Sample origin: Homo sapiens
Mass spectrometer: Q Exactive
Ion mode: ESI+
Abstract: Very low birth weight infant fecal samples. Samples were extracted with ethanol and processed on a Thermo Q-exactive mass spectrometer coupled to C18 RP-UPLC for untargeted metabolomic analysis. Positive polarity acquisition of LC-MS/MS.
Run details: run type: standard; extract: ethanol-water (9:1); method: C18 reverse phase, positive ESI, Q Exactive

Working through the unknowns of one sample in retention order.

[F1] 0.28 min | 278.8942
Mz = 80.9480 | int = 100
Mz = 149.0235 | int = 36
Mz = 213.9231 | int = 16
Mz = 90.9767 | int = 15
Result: Likely inorganic or metal-containing ion.

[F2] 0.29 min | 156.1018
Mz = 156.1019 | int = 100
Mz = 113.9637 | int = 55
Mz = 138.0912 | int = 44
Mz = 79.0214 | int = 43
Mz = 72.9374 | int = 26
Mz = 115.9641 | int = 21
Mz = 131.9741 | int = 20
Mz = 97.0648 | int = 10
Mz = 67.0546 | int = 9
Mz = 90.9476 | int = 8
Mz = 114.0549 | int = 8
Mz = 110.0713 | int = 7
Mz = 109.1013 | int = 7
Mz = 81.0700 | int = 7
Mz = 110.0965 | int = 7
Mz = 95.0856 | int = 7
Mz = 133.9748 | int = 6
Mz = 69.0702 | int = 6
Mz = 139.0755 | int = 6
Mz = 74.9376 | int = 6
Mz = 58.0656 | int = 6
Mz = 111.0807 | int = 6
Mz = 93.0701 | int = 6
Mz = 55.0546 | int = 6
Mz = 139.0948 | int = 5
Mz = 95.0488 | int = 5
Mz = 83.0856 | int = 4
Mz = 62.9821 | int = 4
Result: Ion formula C8H14NO2+; adduct and structure open. Much of the strong signal is not assigned to this ion.

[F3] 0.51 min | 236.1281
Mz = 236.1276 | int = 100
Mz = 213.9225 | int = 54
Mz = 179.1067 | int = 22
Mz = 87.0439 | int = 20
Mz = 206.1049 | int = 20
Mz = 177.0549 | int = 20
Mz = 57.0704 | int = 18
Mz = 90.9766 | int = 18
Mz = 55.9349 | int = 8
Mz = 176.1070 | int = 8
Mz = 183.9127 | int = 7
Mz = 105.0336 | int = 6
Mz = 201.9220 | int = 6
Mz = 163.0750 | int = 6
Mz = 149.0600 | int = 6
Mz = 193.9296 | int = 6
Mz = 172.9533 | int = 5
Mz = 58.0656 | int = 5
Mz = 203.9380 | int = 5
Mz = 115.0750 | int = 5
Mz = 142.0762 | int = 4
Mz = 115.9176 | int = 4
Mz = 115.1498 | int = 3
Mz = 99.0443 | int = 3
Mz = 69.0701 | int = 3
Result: Ion formula probably C13H18NO3+. This ion alone may not settle the call.
